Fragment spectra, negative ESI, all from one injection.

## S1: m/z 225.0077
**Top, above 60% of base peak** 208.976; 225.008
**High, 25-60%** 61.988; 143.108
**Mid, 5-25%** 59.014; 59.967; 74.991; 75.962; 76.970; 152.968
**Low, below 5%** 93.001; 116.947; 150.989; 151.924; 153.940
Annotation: Reads as inorganic or metal-containing ion. Observed at 0.8 min. Energy setting: 77.

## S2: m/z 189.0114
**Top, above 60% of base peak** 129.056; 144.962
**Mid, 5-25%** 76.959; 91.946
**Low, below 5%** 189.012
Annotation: Reads as inorganic or metal-containing ion. The spectrum may be mixed. Observed at 0.9 min. Energy setting: 77.

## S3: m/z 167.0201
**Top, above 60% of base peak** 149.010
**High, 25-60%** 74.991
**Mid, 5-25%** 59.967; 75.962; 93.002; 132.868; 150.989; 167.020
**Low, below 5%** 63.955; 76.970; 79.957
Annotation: Mass differences fit H2O to 149.010. Candidate ion formulas, none certain: C5H11O2S2- (score 0.66, explains 82%). Top candidate: [M-H]- of C5H12O2S2. If C5H11O2S2-: assigned ions: 150.989 C4H7O2S2-, 149.010 C5H9OS2-, 93.002 C2H5O2S-, 74.991 C2H3OS-. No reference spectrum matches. Observed at 0.9 min. Energy setting: 77.

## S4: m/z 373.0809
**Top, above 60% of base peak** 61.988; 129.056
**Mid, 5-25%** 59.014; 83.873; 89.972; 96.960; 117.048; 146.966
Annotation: By mass alone: 129.056 C6H9O3-, 59.014 C2H3O2-. Candidate ion formulas, none certain: C14H18N2O8P- (score 0.16, explains 66%); C15H18ClN2O7- (score 0.09, explains 66%). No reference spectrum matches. Observed at 1.0 min. Energy setting: 77.

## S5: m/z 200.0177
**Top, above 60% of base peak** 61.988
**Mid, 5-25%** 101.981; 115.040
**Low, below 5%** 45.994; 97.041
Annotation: No confident formula. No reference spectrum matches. Observed at 1.5 min. Energy setting: 77.

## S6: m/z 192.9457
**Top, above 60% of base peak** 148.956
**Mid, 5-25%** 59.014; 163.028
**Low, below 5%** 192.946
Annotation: Mass differences fit CO2 to 148.956. No confident formula. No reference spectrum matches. Observed at 1.7 min. Energy setting: 77.

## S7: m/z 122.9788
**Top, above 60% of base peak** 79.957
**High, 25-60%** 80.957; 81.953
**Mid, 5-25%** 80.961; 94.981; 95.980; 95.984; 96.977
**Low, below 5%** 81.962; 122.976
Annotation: Reads as inorganic or metal-containing ion. Observed at 1.7 min. Energy setting: 77.

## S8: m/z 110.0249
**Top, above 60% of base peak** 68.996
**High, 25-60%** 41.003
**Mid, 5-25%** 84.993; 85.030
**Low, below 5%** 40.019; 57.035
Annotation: Likely formula C5H5NO2 ([M-H]-, ion C5H4NO2-). Much of the strong signal is not assigned to this ion. The spectrum may be mixed. Observed at 1.8 min. Energy setting: 77.

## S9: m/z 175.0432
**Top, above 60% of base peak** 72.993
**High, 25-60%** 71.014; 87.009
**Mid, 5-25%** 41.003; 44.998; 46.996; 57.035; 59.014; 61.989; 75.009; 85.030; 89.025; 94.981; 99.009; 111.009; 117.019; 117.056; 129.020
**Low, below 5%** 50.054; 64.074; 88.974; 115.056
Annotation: Candidate ion formulas, none certain: C7H11O3S- (score 0.82, explains 82%). Top candidate: [M-H]- of C7H12O3S. If C7H11O3S-: peaks explained: 117.056 C5H9O3-, 111.009 C5H3O3-, 99.009 C4H3O3-, 94.981 CH3O3S-, 89.025 C3H5O3-, 87.009 C3H3O3-, 85.030 C4H5O2-, 75.009 C2H3O3-, 72.993 C2HO3-, 71.014 C3H3O2-, 59.014 C2H3O2-, 57.035 C3H5O-, 46.996 CH3S-, 44.998 CHO2-, 41.003 C2HO-. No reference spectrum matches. The spectrum may be mixed. Observed at 3.1 min. Energy setting: 77.

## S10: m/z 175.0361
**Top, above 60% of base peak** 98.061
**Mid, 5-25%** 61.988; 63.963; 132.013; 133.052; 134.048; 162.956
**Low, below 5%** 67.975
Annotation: No confident formula. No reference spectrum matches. The spectrum may be mixed. Observed at 3.3 min. Energy setting: 77.

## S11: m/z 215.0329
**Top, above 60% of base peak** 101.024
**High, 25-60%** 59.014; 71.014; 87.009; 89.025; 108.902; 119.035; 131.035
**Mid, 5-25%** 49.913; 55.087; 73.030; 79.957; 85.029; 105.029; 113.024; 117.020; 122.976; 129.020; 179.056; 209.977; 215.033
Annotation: Best ion formula, uncertain: C6H12ClO6-. Observed at 3.4 min. Energy setting: 77.
Peak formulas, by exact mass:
- 59.014 = C2H3O2-
- 71.014 = C3H3O2-
- 73.030 = C3H5O2-
- 85.029 = C4H5O2-
- 87.009 = C3H3O3-
- 89.025 = C3H5O3-
- 101.024 = C4H5O3-
- 113.024 = C5H5O3-
- 117.020 = C4H5O4- loss of C2H7ClO2
- 119.035 = C4H7O4- loss of C2H5ClO2
- 129.020 = C5H5O4- loss of CH7ClO2
- 131.035 = C5H7O4- loss of CH5ClO2
- 179.056 = C6H11O6- loss of HCl
- 215.033 = precursor

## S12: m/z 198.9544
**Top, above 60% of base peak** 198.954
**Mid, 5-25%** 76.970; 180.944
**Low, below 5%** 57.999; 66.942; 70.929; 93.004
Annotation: Reads as inorganic or metal-containing ion. Observed at 3.7 min. Energy setting: 77.

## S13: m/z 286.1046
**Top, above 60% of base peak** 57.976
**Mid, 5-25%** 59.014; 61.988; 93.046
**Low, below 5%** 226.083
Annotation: Best ion formula, uncertain: C11H16N3O6-. This ion alone may not settle the call. Much of the strong signal is not assigned to this ion. Observed at 4.2 min. Energy setting: 77.

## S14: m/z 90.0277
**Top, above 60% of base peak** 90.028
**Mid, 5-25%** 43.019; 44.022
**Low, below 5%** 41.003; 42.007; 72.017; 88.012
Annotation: Ion formula C3H5O3-; adduct and structure open. The selected precursor is its M+1 isotope peak. Observed at 4.4 min. Energy setting: 77.

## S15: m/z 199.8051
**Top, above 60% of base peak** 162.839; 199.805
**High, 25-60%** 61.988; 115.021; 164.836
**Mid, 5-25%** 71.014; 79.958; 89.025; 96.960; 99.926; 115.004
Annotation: Reads as inorganic or metal-containing ion. Observed at 4.4 min. Energy setting: 77.

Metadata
Organism: Mus musculus
Acquired on: Thermo orbitrap exploris 240
Study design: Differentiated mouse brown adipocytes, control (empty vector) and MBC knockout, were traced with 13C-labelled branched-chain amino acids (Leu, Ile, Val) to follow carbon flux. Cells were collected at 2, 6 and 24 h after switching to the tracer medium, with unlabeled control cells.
Genotype: control (empty vector)
Treatment: unlabeled BCAA
Material: differentiated brown adipocytes
This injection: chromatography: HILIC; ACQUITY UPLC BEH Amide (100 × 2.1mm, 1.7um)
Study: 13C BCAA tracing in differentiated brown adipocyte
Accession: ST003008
